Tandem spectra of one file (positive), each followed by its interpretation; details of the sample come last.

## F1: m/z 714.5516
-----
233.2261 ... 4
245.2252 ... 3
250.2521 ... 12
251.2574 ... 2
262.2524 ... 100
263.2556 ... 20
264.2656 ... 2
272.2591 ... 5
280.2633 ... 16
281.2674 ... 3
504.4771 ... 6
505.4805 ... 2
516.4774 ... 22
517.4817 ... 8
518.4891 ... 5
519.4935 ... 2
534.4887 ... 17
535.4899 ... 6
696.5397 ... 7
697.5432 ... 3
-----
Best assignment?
Tentatively the lipid HexCer 34:2;O3 (C40H75NO9, [M+H]+). (p = 0.53). RT 9.9 min.
Peaks:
  233.2261 C17H29+
  250.2521 C17H32N+
  262.2524 C18H32N+
  272.2591 C16H34NO2+
  280.2633 C18H34NO+
  504.4771 C33H62NO2+
  516.4774 C34H62NO2+
  518.4891 C34H64NO2+
  534.4887 C34H64NO3+
  696.5397 C40H74NO8+

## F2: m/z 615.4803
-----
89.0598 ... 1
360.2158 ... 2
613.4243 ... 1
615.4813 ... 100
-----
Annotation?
Ion formula probably C39H65O5+. What was isolated is the M+2 isotope of that ion. RT 10.0 min.

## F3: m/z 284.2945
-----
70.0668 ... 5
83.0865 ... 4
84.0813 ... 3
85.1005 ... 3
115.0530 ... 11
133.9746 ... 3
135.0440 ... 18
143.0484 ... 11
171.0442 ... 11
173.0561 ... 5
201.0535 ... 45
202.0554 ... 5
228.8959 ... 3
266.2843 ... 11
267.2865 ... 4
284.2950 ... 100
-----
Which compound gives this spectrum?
Composition C18H38NO+; not identified further. A better scan would help confirm this. RT 9.8 min.

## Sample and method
Source given for the study: food metagenome
Mass spectrometer: maXis
Run details: method: C18 reverse phase, positive ESI, maXis Impact HD; material: food; extract: ethanol-water
Data set: GFOP - Food - Plate1-26;28
Tags: Food, Global FoodOmics, GFOP, Beverage
